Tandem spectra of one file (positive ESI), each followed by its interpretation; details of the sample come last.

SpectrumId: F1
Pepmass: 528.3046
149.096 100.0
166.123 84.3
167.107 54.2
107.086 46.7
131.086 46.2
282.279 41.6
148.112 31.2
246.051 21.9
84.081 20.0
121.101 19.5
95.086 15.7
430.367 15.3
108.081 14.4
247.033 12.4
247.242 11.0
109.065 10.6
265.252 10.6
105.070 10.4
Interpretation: By mass alone: 167.107 C10H15O2+, 166.123 C10H16NO+, 149.096 C10H13O+, 148.112 C10H14N+, 131.086 C10H11+, 121.101 C9H13+, 109.065 C7H9O+, 108.081 C7H10N+, 107.086 C8H11+, 105.070 C8H9+, 95.086 C7H11+, 84.081 C5H10N+. Commonly read as 84.081 (lysine or pipecolate immonium), though other structures fit. No confident formula. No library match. Observed at 710 s.

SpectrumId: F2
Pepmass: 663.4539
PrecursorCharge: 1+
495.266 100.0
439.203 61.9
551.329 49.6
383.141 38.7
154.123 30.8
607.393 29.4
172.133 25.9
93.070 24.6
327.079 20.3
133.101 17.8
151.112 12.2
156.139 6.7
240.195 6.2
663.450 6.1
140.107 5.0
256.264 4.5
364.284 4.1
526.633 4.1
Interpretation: Tentatively Tris(2,4-di-tert-butylphenyl)phosphate, CC(C)(C)c1ccc(OP(=O)(Oc2ccc(C(C)(C)C)cc2C(C)(C)C)Oc2ccc(C(C)(C)C)cc2C(C)(C)C)c(C(C)(C)C)c1 (C42H63O4P, [M+H]+). (p = 0.63). Observed at 721 s.
Peak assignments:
  93.070 C7H9+
  133.101 C10H13+
  151.112 C10H15O+
  327.079 C18H16O4P+
  383.141 C22H24O4P+
  439.203 C26H32O4P+
  495.266 C30H40O4P+
  551.329 C34H48O4P+
  607.393 C38H56O4P+ loss of C4H8
  663.450 precursor
Possible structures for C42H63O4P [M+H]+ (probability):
  Tris(2,4-di-tert-butylphenyl)phosphate, CC(C)(C)c1ccc(OP(=O)(Oc2ccc(C(C)(C)C)cc2C(C)(C)C)Oc2ccc(C(C)(C)C)cc2C(C)(C)C)c(C(C)(C)C)c1 0.63
  none of these 0.37

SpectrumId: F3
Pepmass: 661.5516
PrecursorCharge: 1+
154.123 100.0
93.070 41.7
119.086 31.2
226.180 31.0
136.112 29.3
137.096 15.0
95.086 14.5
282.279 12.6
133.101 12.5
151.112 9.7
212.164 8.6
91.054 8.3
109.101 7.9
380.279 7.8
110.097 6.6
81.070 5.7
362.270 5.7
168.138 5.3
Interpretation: Best ion formula, uncertain: C40H73N2O5+. (p = 0.65). Observed at 706 s.
Peak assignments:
  81.070 C6H9+
  91.054 C7H7+
  93.070 C7H9+
  95.086 C7H11+
  109.101 C8H13+
  110.097 C7H12N+
  119.086 C9H11+
  133.101 C10H13+
  136.112 C9H14N+
  137.096 C9H13O+
  151.112 C10H15O+
  154.123 C9H16NO+
  168.138 C10H18NO+
  212.164 C12H22NO2+
  226.180 C13H24NO2+
  282.279 C18H36NO+
  362.270 C22H36NO3+
  380.279 C22H38NO4+

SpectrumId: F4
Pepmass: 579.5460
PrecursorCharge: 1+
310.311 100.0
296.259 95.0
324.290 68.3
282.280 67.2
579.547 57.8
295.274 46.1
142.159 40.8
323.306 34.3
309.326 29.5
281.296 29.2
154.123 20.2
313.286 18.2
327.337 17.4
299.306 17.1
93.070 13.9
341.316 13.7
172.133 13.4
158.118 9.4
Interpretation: Best ion formula, uncertain: C36H71N2O3+. (p = 0.51). Observed at 728 s.
Peak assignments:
  93.070 C7H9+
  142.159 C9H20N+
  154.123 C9H16NO+
  158.118 C8H16NO2+
  172.133 C9H18NO2+
  281.296 C18H37N2+
  282.280 C18H36NO+
  295.274 C18H35N2O+
  296.259 C18H34NO2+
  299.306 C18H39N2O+
  309.326 C20H41N2+
  310.311 C20H40NO+
  313.286 C18H37N2O2+
  323.306 C20H39N2O+
  324.290 C20H38NO2+
  327.337 C20H43N2O+
  341.316 C20H41N2O2+
  579.547 precursor

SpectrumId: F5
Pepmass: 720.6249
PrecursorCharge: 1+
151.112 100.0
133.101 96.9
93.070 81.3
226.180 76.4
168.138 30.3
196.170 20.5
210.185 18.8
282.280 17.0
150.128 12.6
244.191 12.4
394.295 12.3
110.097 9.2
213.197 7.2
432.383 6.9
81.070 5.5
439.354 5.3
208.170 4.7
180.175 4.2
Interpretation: By mass alone: 168.138 C10H18NO+, 151.112 C10H15O+, 150.128 C10H16N+, 133.101 C10H13+, 110.097 C7H12N+, 93.070 C7H9+, 81.070 C6H9+. Ranked ion formulas (unconfirmed): C43H82N3O5+ (100% of fragment height). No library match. Observed at 710 s.

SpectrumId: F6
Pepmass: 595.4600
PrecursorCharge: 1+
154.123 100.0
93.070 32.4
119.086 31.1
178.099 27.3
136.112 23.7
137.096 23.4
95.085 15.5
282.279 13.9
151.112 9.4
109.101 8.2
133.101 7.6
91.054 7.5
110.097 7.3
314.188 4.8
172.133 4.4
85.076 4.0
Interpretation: By mass alone: 154.123 C9H16NO+, 151.112 C10H15O+, 137.096 C9H13O+, 136.112 C9H14N+, 133.101 C10H13+, 119.086 C9H11+, 110.097 C7H12N+, 109.101 C8H13+, 95.085 C7H11+, 93.070 C7H9+, 91.054 C7H7+. Ranked ion formulas (unconfirmed): C34H64N2O4P+ (98% of fragment height). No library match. Observed at 714 s.

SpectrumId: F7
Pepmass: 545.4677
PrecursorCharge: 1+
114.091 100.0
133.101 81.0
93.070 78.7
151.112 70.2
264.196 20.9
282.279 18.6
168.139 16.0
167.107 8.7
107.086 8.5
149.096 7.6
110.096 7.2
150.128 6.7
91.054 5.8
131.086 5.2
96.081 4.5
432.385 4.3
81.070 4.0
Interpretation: Ranked ion formulas (unconfirmed): C34H61N2O3+ (98% of fragment height). The first would be C34H60N2O3 as [M+H]+. Under C34H61N2O3+: peaks explained: 432.385 C28H50NO2+, 282.279 C18H36NO+, 264.196 C16H26NO2+, 168.139 C10H18NO+, 167.107 C10H15O2+, 151.112 C10H15O+, 150.128 C10H16N+, 149.096 C10H13O+, 133.101 C10H13+, 131.086 C10H11+, 114.091 C6H12NO+, 110.096 C7H12N+, 107.086 C8H11+, 96.081 C6H10N+, 93.070 C7H9+, 91.054 C7H7+, 81.070 C6H9+. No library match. Observed at 707 s.

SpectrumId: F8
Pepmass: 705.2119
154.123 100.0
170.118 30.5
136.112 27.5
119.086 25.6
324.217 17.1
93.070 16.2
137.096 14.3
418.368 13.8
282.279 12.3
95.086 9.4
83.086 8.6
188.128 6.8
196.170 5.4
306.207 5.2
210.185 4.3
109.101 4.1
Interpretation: By mass alone: 170.118 C9H16NO2+, 154.123 C9H16NO+, 137.096 C9H13O+, 136.112 C9H14N+, 119.086 C9H11+, 95.086 C7H11+, 93.070 C7H9+, 83.086 C6H11+. Ranked ion formulas (unconfirmed): C25H42N2O19P+ (95% of fragment height). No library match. Observed at 730 s.

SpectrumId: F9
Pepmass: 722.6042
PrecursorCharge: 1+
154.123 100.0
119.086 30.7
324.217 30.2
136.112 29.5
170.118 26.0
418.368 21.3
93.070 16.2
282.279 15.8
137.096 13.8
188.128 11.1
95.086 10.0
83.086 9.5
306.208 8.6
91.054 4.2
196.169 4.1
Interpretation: By mass alone: 170.118 C9H16NO2+, 154.123 C9H16NO+, 137.096 C9H13O+, 136.112 C9H14N+, 119.086 C9H11+, 95.086 C7H11+, 93.070 C7H9+, 83.086 C6H11+. Ranked ion formulas (unconfirmed): C42H80N3O6+ (94% of fragment height). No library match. Observed at 729 s.

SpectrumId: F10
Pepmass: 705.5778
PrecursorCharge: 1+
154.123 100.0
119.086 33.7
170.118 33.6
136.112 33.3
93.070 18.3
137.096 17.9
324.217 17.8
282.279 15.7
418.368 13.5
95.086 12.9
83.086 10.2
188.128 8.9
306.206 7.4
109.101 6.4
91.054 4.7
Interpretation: Ranked ion formulas (unconfirmed): C42H77N2O6+ (100% of fragment height). Under C42H77N2O6+: fragment formulas: 418.368 C27H48NO2+, 324.217 C18H30NO4+, 306.206 C18H28NO3+, 282.279 C18H36NO+, 188.128 C9H18NO3+, 170.118 C9H16NO2+, 154.123 C9H16NO+, 137.096 C9H13O+, 136.112 C9H14N+, 119.086 C9H11+, 109.101 C8H13+, 95.086 C7H11+, 93.070 C7H9+, 91.054 C7H7+, 83.086 C6H11+. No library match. Observed at 724 s.

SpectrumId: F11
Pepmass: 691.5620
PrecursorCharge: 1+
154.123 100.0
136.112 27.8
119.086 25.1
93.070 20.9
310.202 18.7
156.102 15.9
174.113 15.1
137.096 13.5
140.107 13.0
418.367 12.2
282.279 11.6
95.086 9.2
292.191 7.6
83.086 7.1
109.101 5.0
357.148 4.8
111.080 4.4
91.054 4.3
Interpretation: Best ion formula, uncertain: C41H75N2O6+. (p = 0.60). Observed at 719 s.
Peak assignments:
  83.086 C6H11+
  91.054 C7H7+
  93.070 C7H9+
  95.086 C7H11+
  109.101 C8H13+
  111.080 C7H11O+
  119.086 C9H11+
  136.112 C9H14N+
  137.096 C9H13O+
  140.107 C8H14NO+
  154.123 C9H16NO+
  156.102 C8H14NO2+
  174.113 C8H16NO3+
  282.279 C18H36NO+
  292.191 C17H26NO3+
  310.202 C17H28NO4+
  418.367 C27H48NO2+

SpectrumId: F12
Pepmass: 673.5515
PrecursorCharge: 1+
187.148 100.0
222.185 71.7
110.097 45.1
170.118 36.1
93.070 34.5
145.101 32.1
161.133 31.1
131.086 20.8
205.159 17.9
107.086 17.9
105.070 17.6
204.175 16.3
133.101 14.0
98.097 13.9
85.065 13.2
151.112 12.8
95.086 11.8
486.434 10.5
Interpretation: Ranked ion formulas (unconfirmed): C41H73N2O5+ (89% of fragment height). Under C41H73N2O5+: fragment formulas: 222.185 C14H24NO+, 205.159 C14H21O+, 204.175 C14H22N+, 187.148 C14H19+, 170.118 C9H16NO2+, 161.133 C12H17+, 151.112 C10H15O+, 145.101 C11H13+, 133.101 C10H13+, 131.086 C10H11+, 110.097 C7H12N+, 107.086 C8H11+, 105.070 C8H9+, 98.097 C6H12N+, 95.086 C7H11+, 93.070 C7H9+, 85.065 C5H9O+. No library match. Observed at 705 s.

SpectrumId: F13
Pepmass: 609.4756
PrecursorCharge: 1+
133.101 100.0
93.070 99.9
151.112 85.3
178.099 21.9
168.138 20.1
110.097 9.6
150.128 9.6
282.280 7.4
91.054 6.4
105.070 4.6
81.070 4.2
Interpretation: By mass alone: 168.138 C10H18NO+, 151.112 C10H15O+, 150.128 C10H16N+, 133.101 C10H13+, 110.097 C7H12N+, 93.070 C7H9+, 91.054 C7H7+. No confident formula. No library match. Observed at 718 s.

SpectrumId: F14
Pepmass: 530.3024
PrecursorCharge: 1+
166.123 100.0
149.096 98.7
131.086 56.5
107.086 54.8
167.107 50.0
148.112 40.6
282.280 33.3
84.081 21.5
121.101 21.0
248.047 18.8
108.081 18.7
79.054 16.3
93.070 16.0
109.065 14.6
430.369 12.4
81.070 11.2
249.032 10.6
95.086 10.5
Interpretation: By mass alone: 167.107 C10H15O2+, 166.123 C10H16NO+, 149.096 C10H13O+, 148.112 C10H14N+, 131.086 C10H11+, 121.101 C9H13+, 109.065 C7H9O+, 108.081 C7H10N+, 107.086 C8H11+, 95.086 C7H11+, 93.070 C7H9+, 84.081 C5H10N+, 81.070 C6H9+, 79.054 C6H7+. Commonly read as 84.081 (lysine or pipecolate immonium), though other structures fit. Ranked ion formulas (unconfirmed): C30H45NO5P+ (97% of fragment height). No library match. Observed at 710 s.

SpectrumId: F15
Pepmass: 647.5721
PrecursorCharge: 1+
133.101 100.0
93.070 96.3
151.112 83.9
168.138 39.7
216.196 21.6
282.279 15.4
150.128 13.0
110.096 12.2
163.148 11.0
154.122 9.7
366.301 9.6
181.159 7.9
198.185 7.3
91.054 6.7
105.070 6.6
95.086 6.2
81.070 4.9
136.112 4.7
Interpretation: Best ion formula, uncertain: C40H75N2O4+. (p = 0.74). Observed at 718 s.
Peak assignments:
  81.070 C6H9+
  91.054 C7H7+
  93.070 C7H9+
  95.086 C7H11+
  105.070 C8H9+
  110.096 C7H12N+
  133.101 C10H13+
  136.112 C9H14N+
  150.128 C10H16N+
  151.112 C10H15O+
  154.122 C9H16NO+
  163.148 C12H19+
  168.138 C10H18NO+
  181.159 C12H21O+
  198.185 C12H24NO+
  216.196 C12H26NO2+
  282.279 C18H36NO+
  366.301 C22H40NO3+

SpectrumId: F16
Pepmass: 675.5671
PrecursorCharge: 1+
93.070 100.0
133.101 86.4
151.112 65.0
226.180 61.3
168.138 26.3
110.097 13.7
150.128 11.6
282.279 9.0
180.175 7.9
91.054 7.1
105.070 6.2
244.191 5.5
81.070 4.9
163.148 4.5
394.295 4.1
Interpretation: Ranked ion formulas (unconfirmed): C41H75N2O5+ (100% of fragment height). Under C41H75N2O5+: assigned ions: 394.295 C23H40NO4+, 282.279 C18H36NO+, 244.191 C13H26NO3+, 226.180 C13H24NO2+, 180.175 C12H22N+, 168.138 C10H18NO+, 163.148 C12H19+, 151.112 C10H15O+, 150.128 C10H16N+, 133.101 C10H13+, 110.097 C7H12N+, 105.070 C8H9+, 93.070 C7H9+, 91.054 C7H7+, 81.070 C6H9+. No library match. Observed at 709 s.

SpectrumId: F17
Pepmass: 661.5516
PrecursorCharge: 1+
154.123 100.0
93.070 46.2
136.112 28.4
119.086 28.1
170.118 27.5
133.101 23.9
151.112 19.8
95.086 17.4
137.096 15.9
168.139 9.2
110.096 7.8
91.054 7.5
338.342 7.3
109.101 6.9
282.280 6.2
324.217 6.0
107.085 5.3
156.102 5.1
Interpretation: Best ion formula, uncertain: C40H73N2O5+. (p = 0.65). Observed at 731 s.
Peak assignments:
  91.054 C7H7+
  93.070 C7H9+
  95.086 C7H11+
  107.085 C8H11+
  109.101 C8H13+
  110.096 C7H12N+
  119.086 C9H11+
  133.101 C10H13+
  136.112 C9H14N+
  137.096 C9H13O+
  151.112 C10H15O+
  154.123 C9H16NO+
  156.102 C8H14NO2+
  168.139 C10H18NO+
  170.118 C9H16NO2+
  282.280 C18H36NO+
  324.217 C18H30NO4+
  338.342 C22H44NO+

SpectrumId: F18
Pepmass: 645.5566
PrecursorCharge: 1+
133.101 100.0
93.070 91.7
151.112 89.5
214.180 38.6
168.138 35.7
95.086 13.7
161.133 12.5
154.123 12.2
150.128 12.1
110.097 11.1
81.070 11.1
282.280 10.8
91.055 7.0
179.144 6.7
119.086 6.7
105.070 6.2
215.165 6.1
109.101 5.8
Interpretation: Ranked ion formulas (unconfirmed): C40H73N2O4+ (91% of fragment height). Under C40H73N2O4+: fragments: 282.280 C18H36NO+, 214.180 C12H24NO2+, 179.144 C12H19O+, 168.138 C10H18NO+, 161.133 C12H17+, 154.123 C9H16NO+, 151.112 C10H15O+, 150.128 C10H16N+, 133.101 C10H13+, 119.086 C9H11+, 110.097 C7H12N+, 109.101 C8H13+, 105.070 C8H9+, 95.086 C7H11+, 93.070 C7H9+, 91.055 C7H7+, 81.070 C6H9+. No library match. Observed at 724 s.

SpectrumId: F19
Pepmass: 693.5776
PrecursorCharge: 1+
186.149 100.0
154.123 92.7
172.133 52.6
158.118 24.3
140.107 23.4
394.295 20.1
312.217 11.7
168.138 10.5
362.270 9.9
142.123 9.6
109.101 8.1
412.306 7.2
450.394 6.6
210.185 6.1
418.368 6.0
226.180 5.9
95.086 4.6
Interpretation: Ranked ion formulas (unconfirmed): C41H77N2O6+ (96% of fragment height). Under C41H77N2O6+: main product ions: 450.394 C28H52NO3+, 418.368 C27H48NO2+, 412.306 C23H42NO5+, 394.295 C23H40NO4+, 312.217 C17H30NO4+, 226.180 C13H24NO2+, 210.185 C13H24NO+, 186.149 C10H20NO2+, 172.133 C9H18NO2+, 168.138 C10H18NO+, 158.118 C8H16NO2+, 154.123 C9H16NO+, 142.123 C8H16NO+, 140.107 C8H14NO+, 109.101 C8H13+, 95.086 C7H11+. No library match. Observed at 725 s.

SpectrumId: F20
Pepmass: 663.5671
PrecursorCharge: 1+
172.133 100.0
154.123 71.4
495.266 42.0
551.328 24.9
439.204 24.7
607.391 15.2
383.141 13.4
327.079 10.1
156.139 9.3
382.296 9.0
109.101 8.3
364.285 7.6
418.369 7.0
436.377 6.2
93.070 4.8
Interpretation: Best ion formula, uncertain: C40H75N2O5+. (p = 0.56). Observed at 713 s.
Peak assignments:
  93.070 C7H9+
  109.101 C8H13+
  154.123 C9H16NO+
  156.139 C9H18NO+
  172.133 C9H18NO2+
  364.285 C22H38NO3+
  382.296 C22H40NO4+
  418.369 C27H48NO2+

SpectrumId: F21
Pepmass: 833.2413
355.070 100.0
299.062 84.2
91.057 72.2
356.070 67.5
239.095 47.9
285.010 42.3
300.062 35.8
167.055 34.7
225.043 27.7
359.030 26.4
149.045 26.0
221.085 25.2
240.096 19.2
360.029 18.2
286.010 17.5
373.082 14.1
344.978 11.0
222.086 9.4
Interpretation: Reads as siloxane background ion. (p = 0.95). Observed at 735 s.

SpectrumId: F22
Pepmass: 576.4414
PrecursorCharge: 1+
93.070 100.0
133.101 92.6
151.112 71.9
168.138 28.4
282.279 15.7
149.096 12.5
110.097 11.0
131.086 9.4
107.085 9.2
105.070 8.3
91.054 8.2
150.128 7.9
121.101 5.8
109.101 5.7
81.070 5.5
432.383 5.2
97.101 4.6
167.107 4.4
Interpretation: Ranked ion formulas (unconfirmed): C38H58NO3+ (100% of fragment height). Under C38H58NO3+: fragment formulas: 432.383 C28H50NO2+, 282.279 C18H36NO+, 168.138 C10H18NO+, 167.107 C10H15O2+, 151.112 C10H15O+, 150.128 C10H16N+, 149.096 C10H13O+, 133.101 C10H13+, 131.086 C10H11+, 121.101 C9H13+, 110.097 C7H12N+, 109.101 C8H13+, 107.085 C8H11+, 105.070 C8H9+, 97.101 C7H13+, 93.070 C7H9+, 91.054 C7H7+, 81.070 C6H9+. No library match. Observed at 730 s.

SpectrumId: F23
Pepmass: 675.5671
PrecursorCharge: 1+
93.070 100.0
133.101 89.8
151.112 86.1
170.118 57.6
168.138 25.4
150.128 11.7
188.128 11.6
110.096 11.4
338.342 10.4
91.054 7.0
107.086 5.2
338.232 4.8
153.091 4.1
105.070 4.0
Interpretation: Ranked ion formulas (unconfirmed): C41H75N2O5+ (100% of fragment height). Under C41H75N2O5+: assigned ions: 338.342 C22H44NO+, 338.232 C19H32NO4+, 188.128 C9H18NO3+, 170.118 C9H16NO2+, 168.138 C10H18NO+, 153.091 C9H13O2+, 151.112 C10H15O+, 150.128 C10H16N+, 133.101 C10H13+, 110.096 C7H12N+, 107.086 C8H11+, 105.070 C8H9+, 93.070 C7H9+, 91.054 C7H7+. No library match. Observed at 737 s.

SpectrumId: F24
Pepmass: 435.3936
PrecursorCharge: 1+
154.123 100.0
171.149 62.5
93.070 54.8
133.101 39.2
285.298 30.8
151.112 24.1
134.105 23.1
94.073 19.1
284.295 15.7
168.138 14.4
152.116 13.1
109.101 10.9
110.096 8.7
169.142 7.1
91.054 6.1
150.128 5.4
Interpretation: Ranked ion formulas (unconfirmed): C27H51N2O2+ (78% of fragment height). The first would be C27H50N2O2 as [M+H]+. Under C27H51N2O2+: main product ions: 284.295 C18H38NO+, 171.149 C9H19N2O+, 168.138 C10H18NO+, 154.123 C9H16NO+, 151.112 C10H15O+, 150.128 C10H16N+, 133.101 C10H13+, 110.096 C7H12N+, 109.101 C8H13+, 93.070 C7H9+, 91.054 C7H7+. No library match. Observed at 714 s.

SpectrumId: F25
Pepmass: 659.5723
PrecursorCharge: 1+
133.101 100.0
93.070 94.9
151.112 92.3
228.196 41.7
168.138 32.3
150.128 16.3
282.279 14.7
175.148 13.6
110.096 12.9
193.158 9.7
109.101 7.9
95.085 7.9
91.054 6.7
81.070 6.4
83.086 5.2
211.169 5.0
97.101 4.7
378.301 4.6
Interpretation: Ranked ion formulas (unconfirmed): C41H75N2O4+ (100% of fragment height). Under C41H75N2O4+: main product ions: 378.301 C23H40NO3+, 282.279 C18H36NO+, 228.196 C13H26NO2+, 211.169 C13H23O2+, 193.158 C13H21O+, 175.148 C13H19+, 168.138 C10H18NO+, 151.112 C10H15O+, 150.128 C10H16N+, 133.101 C10H13+, 110.096 C7H12N+, 109.101 C8H13+, 97.101 C7H13+, 95.085 C7H11+, 93.070 C7H9+, 91.054 C7H7+, 83.086 C6H11+, 81.070 C6H9+. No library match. Observed at 734 s.

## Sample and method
Source given for the study: environmental samples
MS platform: Q Exactive
Study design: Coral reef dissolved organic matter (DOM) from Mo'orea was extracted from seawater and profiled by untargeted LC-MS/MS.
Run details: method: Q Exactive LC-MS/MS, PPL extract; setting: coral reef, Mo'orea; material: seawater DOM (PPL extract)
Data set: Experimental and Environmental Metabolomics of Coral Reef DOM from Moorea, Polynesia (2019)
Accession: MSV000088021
